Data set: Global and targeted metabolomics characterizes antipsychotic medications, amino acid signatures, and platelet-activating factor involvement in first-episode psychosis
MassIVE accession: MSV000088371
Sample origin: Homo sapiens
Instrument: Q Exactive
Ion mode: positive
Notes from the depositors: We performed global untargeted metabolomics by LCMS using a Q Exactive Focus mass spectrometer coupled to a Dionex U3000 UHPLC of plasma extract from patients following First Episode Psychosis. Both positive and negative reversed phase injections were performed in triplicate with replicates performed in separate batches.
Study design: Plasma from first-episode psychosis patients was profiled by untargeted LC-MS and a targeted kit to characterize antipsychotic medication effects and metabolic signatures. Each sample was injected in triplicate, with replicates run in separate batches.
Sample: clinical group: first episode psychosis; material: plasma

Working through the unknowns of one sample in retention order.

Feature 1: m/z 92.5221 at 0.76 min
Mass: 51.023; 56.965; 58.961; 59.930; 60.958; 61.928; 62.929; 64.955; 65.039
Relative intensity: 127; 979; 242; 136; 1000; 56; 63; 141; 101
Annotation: Unknown.

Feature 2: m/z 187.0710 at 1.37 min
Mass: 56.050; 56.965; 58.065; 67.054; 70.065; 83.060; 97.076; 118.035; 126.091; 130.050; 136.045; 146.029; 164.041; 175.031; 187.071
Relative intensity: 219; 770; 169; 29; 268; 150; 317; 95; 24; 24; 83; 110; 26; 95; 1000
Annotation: The ion is C7H11N2O4+. This scan alone may not settle the call.

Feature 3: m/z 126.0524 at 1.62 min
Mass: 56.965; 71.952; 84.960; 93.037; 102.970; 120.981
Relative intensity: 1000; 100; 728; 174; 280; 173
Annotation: Likely inorganic or metal-containing ion. Estimated probability 0.80.

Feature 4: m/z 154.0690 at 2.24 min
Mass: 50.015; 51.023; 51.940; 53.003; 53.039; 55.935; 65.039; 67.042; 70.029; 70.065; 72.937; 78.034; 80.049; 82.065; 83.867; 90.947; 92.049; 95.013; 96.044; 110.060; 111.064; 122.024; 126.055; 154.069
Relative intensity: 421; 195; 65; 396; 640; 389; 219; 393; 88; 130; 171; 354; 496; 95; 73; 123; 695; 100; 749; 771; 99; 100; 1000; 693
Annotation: [M+H]+ of C7H8N2O2, probably N1-Methyl-2-pyridone-5-carboxamide, Cn1cc(C(N)=O)ccc1=O. What was isolated is the M+1 isotope of that ion. Estimated probability 0.85.

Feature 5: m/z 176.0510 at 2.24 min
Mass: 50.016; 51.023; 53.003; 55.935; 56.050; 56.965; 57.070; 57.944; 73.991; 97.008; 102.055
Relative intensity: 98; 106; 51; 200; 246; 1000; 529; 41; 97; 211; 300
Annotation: By mass alone: 57.070 C4H9+, 56.050 C3H6N+, 51.023 C4H3+.

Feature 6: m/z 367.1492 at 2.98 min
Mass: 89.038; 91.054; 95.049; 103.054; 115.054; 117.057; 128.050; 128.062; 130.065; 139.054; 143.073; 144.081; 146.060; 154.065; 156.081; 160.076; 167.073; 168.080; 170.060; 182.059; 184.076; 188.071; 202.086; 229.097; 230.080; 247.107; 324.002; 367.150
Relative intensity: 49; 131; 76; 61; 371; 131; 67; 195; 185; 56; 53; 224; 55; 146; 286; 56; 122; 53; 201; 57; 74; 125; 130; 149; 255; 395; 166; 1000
annotation: C7H5+; C7H7+; C6H7O+; C8H7+; C9H7+; C8H7N+•; C9H6N+; C10H8+•; C9H8N+; C11H7+; C10H9N+•; C10H10N+; C9H8NO+; C11H8N+; C11H10N+; C10H10NO+; C12H9N+•; C12H10N+; C11H8NO+; -; C12H10NO+; C11H10NO2+; C12H12NO2+; C13H13N2O2+; C13H12NO3+; C13H15N2O3+; -; precursor
Annotation: Likely Tryptophan 2-C-mannoside, NC(Cc1c(C2OC(CO)C(O)C(O)C2O)[nH]c2ccccc12)C(=O)O or a close isomer (C17H22N2O7, [M+H]+). Estimated probability 0.76.
Chance of each structure for C17H22N2O7 [M+H]+: Tryptophan 2-C-mannoside, NC(Cc1c(C2OC(CO)C(O)C(O)C2O)[nH]c2ccccc12)C(=O)O: 46% | 1-beta-D-Glucopyranosyl-L-tryptophan, NC(Cc1cn(C2OC(CO)C(O)C(O)C2O)c2ccccc12)C(=O)O: 18% | O=C(O)C1Cc2c([nH]c3ccccc23)C(C(O)C(O)C(O)C(O)CO)N1: 5% | none of these: 31%

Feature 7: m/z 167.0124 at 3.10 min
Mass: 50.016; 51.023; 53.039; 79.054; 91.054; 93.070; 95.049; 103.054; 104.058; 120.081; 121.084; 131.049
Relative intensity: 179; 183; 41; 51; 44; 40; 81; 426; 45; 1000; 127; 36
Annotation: Likely inorganic or metal-containing ion. This scan alone may not settle the call. Estimated probability 0.72.

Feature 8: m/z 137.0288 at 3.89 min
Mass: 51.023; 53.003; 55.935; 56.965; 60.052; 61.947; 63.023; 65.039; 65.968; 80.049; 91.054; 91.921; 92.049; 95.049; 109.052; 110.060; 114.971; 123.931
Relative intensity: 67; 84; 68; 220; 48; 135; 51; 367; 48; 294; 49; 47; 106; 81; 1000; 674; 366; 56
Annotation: By mass alone: 92.049 C6H6N+, 65.039 C5H5+, 63.023 C5H3+.

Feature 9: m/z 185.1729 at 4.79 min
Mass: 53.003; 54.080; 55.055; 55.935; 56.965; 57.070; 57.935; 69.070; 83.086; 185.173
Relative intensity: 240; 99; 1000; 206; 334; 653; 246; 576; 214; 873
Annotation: The ion is C11H22NO+. What was isolated is the M+1 isotope of that ion. Estimated probability 0.95.

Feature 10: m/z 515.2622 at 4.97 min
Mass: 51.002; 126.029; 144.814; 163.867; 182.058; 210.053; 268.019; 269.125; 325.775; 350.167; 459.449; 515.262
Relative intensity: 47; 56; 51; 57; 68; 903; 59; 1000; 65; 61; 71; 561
annotation: -; C4H4N3O2+; -; -; C10H9NNaO+; C11H9NNaO2+; -; -; -; -; -; precursor
Annotation: Tentative composition C28H36N4NaO4+. Estimated probability 0.53.

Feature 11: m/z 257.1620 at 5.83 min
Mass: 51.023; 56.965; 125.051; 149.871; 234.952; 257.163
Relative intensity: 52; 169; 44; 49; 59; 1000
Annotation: The ion is C14H22N2NaO+. Another ion of the same compound would help confirm this.

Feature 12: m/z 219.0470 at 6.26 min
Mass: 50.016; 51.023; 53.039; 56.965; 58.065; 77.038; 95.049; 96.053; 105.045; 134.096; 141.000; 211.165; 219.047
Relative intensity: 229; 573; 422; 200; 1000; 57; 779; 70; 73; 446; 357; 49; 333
annotation: C4H2+•; C4H3+; C4H5+; -; -; C6H5+ phenyl; C6H7O+; -; -; -; C6H5O2S+ from *S(=O)(=O)c1ccccc1; -; precursor
Annotation: [M+H]+ of C12H10O2S, probably Diphenylsulfone, O=S(=O)(c1ccccc1)c1ccccc1. Estimated probability 0.88.
Chance of each structure for C12H10O2S [M+H]+: Diphenylsulfone, O=S(=O)(c1ccccc1)c1ccccc1: 88% | none of these: 12%

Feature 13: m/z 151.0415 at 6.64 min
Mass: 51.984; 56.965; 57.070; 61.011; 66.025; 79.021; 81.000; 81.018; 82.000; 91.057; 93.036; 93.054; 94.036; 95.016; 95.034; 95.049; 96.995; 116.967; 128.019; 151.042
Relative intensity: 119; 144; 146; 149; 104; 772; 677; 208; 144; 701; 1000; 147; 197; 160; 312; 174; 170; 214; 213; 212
annotation: -; -; C4H9+ (CH2O3S lost); C2H5S+ (C3H6O3 lost); -; C2H7OS+ (C3H4O2 lost); CH5O2S+ (C4H6O lost); -; -; -; C3H9OS+ (C2H2O2 lost); C3H9O3+ (C2H2S lost); -; C2H7O2S+ (C3H4O lost); -; -; CH5O3S+ (C4H6 lost); -; -; precursor
Annotation: Ion C5H11O3S+, likely [M+H]+ of C5H10O3S; structure open. Estimated probability 0.72.

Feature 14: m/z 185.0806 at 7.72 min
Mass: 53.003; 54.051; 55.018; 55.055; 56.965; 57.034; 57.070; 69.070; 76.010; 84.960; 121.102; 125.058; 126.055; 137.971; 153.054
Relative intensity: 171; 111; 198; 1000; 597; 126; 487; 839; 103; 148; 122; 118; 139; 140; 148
annotation: C3HO+; -; C3H3O+; C4H7+; -; C3H5O+; C4H9+; C5H9+; -; -; -; -; -; -; C8H9O3+ (CH4O lost)
Annotation: Ion C9H13O4+, likely [M+H]+ of C9H12O4; structure open. Estimated probability 0.80.

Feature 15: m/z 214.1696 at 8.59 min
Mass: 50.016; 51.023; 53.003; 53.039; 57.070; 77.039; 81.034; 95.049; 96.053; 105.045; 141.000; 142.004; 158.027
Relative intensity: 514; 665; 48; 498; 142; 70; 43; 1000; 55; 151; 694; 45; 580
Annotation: Unknown.

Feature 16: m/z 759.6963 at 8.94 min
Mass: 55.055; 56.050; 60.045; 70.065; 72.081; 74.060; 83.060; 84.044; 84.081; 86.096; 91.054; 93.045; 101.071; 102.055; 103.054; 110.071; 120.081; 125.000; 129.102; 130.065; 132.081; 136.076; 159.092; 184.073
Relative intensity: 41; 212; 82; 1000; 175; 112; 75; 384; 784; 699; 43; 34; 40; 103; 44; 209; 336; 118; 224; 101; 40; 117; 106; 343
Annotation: Ranked ion formulas (unconfirmed): C48H91N2O4+ (91% of fragment height). By mass alone: 159.092 C10H11N2+, 136.076 C8H10NO+, 130.065 C9H8N+, 129.102 C6H13N2O+, 120.081 C8H10N+, 110.071 C5H8N3+, 102.055 C4H8NO2+, 86.096 C5H12N+, 84.081 C5H10N+, 84.044 C4H6NO+, 83.060 C4H7N2+, 74.060 C3H8NO+, 72.081 C4H10N+, 70.065 C4H8N+, 60.045 C2H6NO+, 56.050 C3H6N+. Commonly read as 120.081 (phenylalanine immonium), 110.071 (histidine immonium), 84.081 (lysine or pipecolate immonium), though other structures fit.

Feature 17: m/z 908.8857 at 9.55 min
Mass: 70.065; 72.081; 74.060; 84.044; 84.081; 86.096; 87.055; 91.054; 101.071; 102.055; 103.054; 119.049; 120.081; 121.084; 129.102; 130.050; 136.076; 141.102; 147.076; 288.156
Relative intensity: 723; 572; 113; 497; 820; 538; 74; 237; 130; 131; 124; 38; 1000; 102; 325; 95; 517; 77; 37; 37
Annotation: By mass alone: 136.076 C8H10NO+, 130.050 C5H8NO3+, 129.102 C6H13N2O+, 120.081 C8H10N+, 103.054 C8H7+, 102.055 C4H8NO2+, 101.071 C4H9N2O+, 91.054 C7H7+, 87.055 C3H7N2O+, 86.096 C5H12N+, 84.081 C5H10N+, 84.044 C4H6NO+, 74.060 C3H8NO+, 72.081 C4H10N+, 70.065 C4H8N+. Commonly read as 136.076 (tyrosine immonium), 120.081 (phenylalanine immonium), 91.054 (benzyl or tropylium), though other structures fit.

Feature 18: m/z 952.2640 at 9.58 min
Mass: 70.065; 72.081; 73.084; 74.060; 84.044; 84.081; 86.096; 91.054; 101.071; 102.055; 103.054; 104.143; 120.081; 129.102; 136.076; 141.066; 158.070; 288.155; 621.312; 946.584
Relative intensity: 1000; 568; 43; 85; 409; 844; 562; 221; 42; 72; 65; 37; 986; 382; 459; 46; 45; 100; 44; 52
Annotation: By mass alone: 136.076 C8H10NO+, 129.102 C6H13N2O+, 120.081 C8H10N+, 103.054 C8H7+, 102.055 C4H8NO2+, 91.054 C7H7+, 86.096 C5H12N+, 84.081 C5H10N+, 84.044 C4H6NO+, 74.060 C3H8NO+, 72.081 C4H10N+, 70.065 C4H8N+. Commonly read as 136.076 (tyrosine immonium), 120.081 (phenylalanine immonium), 91.054 (benzyl or tropylium), though other structures fit.

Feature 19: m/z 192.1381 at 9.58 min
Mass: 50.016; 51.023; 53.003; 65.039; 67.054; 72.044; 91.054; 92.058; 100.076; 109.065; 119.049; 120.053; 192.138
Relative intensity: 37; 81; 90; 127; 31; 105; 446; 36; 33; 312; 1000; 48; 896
annotation: -; C4H3+; C3HO+; C5H5+; -; C3H6NO+; C7H7+ from *c1cccc(C)c1; -; -; C7H9O+ (C5H9N lost); C8H7O+ from *C(=O)c1cccc(C)c1; -; precursor
Annotation: [M+H]+ of C12H17NO, probably DEET, CCN(CC)C(=O)c1cccc(C)c1. Likely class: Benzene and substituted derivatives. Estimated probability 0.87.
Chance of each structure for C12H17NO [M+H]+: DEET, CCN(CC)C(=O)c1cccc(C)c1: 87% | none of these: 13%
